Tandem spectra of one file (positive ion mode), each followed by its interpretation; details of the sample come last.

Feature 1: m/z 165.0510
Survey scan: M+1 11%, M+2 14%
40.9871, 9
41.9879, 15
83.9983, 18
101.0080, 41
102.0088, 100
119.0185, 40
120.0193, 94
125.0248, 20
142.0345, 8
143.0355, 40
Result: Reads as magnesium adduct ion (MgC6H9N2O2+). A better scan would help confirm this. Elutes at 9.8 min. Collision energy 35.

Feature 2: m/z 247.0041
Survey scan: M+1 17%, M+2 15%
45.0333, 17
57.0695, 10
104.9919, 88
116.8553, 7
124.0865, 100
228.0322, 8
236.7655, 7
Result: Low-mass fragments fit 45.0333 C2H5O+. No confident formula. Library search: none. Elutes at 9.9 min. Collision energy 35.

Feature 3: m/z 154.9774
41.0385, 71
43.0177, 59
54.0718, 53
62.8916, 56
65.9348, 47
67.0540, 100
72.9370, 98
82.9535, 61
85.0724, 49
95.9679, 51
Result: Likely inorganic or metal-containing ion. A better scan would help confirm this. Elutes at 9.9 min. Collision energy 35.

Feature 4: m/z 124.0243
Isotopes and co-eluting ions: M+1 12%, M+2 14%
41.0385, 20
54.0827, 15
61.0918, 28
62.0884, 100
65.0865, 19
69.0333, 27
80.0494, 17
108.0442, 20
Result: No confident formula. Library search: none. Elutes at 9.8 min. Collision energy 35.

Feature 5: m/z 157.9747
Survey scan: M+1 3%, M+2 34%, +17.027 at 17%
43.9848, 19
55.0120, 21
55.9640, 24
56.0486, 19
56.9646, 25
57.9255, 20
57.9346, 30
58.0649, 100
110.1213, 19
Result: Likely inorganic or metal-containing ion. A better scan would help confirm this. Elutes at 9.8 min. Collision energy 35.

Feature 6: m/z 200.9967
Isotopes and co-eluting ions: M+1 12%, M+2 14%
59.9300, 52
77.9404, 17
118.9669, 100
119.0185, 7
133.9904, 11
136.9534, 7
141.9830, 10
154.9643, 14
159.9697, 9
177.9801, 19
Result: Likely inorganic or metal-containing ion. Elutes at 9.8 min. Collision energy 35.

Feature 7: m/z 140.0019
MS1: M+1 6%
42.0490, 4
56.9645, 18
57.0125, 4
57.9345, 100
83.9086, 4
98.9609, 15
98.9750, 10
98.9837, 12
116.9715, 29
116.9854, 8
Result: Likely inorganic or metal-containing ion. Elutes at 9.8 min. Collision energy 35.

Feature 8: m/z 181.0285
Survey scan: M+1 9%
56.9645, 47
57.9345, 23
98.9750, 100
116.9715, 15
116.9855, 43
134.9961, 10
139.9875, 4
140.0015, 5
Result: Likely inorganic or metal-containing ion. Elutes at 9.8 min. Collision energy 35.

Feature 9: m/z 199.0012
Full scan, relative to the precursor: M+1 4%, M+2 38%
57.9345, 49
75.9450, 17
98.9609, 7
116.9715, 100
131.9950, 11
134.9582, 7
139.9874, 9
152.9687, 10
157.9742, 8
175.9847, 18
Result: Likely inorganic or metal-containing ion. Elutes at 9.8 min. Collision energy 35.

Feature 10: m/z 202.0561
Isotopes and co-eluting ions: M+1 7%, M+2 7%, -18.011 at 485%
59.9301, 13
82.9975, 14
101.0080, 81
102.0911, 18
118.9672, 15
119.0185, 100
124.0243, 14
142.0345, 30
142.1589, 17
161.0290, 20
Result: Mass differences fit C2H4O2 to 142.0345. No confident formula. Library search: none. Elutes at 9.8 min. Collision energy 35.

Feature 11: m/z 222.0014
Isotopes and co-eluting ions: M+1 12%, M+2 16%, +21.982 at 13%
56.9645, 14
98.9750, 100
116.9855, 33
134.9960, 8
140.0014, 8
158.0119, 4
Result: Likely inorganic or metal-containing ion. Elutes at 9.8 min. Collision energy 35.

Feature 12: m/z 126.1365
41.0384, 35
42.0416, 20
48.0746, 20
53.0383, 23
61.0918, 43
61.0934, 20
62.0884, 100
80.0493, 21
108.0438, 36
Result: No confident formula. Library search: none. The spectrum may be mixed. Elutes at 9.9 min. Collision energy 35.

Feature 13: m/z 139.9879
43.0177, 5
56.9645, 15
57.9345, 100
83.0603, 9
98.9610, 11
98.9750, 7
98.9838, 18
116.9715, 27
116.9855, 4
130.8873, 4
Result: Likely inorganic or metal-containing ion. The spectrum may be mixed. Elutes at 9.8 min. Collision energy 35.

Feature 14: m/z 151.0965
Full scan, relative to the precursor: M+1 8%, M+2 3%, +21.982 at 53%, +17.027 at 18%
42.0336, 10
45.0333, 100 C2H5O+
89.0593, 8 C4H9O2+ from *CCOCCO
Result: Likely Triethylene glycol, OCCOCCOCCO (C6H14O4, [M+H]+). Elutes at 9.8 min. Collision energy 35.
Structure candidates for C6H14O4 [M+H]+, most likely first: Triethylene glycol, OCCOCCOCCO, p=77%; not listed, p=23%

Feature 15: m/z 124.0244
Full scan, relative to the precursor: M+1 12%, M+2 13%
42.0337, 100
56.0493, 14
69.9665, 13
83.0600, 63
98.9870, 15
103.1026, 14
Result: No confident formula. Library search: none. Elutes at 9.9 min. Collision energy 35.

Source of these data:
Organism: Homo sapiens
Instrument: Thermo Orbitrap Fusion Lumos Tribrid
Method: HILIC positive
Clinical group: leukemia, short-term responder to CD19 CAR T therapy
Treatment: CD19 CAR T cell therapy
Time: day 28 after CAR T infusion
Material: bone marrow serum
Sample: sample source: Bone marrow serum
Title: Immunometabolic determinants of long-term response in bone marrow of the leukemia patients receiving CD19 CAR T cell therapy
